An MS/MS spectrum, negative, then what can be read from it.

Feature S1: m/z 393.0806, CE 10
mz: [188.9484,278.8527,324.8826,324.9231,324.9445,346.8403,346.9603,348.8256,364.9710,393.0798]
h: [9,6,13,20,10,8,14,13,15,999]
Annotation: Reads as inorganic or metal-containing ion. Estimated probability 0.65.

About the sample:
Species named by the depositors: Homo sapiens
Title: Recurrent unidentified spectra of human plasma (consensus spectra)
